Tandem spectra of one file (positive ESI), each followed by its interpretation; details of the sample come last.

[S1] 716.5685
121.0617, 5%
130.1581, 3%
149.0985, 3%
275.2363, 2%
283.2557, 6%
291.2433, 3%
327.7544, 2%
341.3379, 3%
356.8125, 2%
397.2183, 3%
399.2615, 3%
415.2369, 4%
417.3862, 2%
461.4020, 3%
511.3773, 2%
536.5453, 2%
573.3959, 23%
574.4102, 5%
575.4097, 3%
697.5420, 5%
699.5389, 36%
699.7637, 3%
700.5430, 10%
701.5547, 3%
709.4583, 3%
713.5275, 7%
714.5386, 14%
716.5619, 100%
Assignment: Mass differences fit NH3 to 699.5389. Small ions: 130.1581 C8H20N+. No formula scored well. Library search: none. RT = 34.2 min

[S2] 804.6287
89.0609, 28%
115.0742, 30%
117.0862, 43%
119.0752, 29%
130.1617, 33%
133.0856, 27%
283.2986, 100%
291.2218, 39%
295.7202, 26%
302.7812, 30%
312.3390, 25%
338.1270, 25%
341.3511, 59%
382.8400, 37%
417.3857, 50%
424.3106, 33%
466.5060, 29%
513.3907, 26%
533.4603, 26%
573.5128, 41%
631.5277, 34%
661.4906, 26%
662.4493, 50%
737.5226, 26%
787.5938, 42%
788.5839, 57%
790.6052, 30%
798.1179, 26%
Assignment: Mass differences fit NH3 to 787.5938. Small ions: 89.0609 C4H9O2+. Often a marker: 89.0609 (polyethylene glycol unit); isomers are possible. No formula scored well. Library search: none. RT = 34.3 min

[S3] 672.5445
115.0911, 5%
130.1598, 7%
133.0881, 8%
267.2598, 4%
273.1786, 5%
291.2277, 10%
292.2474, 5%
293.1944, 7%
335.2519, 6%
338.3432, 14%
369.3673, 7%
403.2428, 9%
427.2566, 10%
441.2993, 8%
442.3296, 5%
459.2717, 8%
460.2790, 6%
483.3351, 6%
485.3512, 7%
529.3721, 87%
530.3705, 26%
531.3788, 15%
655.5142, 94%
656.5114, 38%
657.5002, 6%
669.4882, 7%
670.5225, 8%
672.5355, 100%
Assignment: Mass differences fit NH3 to 655.5142. Small ions: 130.1598 C8H20N+. No formula scored well. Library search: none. RT = 34.3 min

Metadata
Species: Streptomyces
Instrument: micrOTOF-Q II
Study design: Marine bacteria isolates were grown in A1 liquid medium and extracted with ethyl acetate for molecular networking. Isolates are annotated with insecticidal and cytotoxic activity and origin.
This injection: insecticidal activity class: A; material: bacterial culture extract; extract: ethyl acetate; method: C18 reverse phase, ESI positive, micrOTOF-Q II; medium: A1 liquid medium
Project: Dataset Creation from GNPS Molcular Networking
